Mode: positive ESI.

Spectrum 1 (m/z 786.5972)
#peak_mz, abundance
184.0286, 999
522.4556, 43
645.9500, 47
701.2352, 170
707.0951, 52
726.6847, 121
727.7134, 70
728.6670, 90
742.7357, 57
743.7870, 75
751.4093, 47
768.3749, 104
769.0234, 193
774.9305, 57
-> Ion formula probably C44H85NO8P+. Likely class: Glycerophospholipids. Retention time: 4970 s.

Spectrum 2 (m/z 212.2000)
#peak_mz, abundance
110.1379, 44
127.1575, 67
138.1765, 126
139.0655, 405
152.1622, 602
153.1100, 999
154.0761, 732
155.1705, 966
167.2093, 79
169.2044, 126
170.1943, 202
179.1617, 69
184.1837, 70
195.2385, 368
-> Ion formula probably C13H26NO+. Much of the strong signal is not assigned to this ion. Retention time: 4962 s.

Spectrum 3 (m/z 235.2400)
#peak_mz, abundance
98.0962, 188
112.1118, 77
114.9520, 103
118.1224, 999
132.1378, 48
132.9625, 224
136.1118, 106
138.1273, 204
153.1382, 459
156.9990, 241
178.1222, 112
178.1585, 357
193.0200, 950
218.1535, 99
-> The ion at 118.1224 would be the monomer if this is a proton-bound dimer. Retention time: 4960 s.

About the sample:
Source: Homo sapiens
Instrument: LTQ Orbitrap Velos
Preparation in this study: MPLEx chloroform/methanol extraction; lipid (organic) phase analysed by LC-MS/MS on LTQ Orbitrap Velos, positive mode, HSS T3 column.
Sample metadata: extract: MPLEx chloroform/methanol, organic phase; treatment: mock infection; time: 48 h; method: lipidomics, positive mode, LTQ Orbitrap Velos, HSS T3 column; material: primary human airway epithelial cells
Title: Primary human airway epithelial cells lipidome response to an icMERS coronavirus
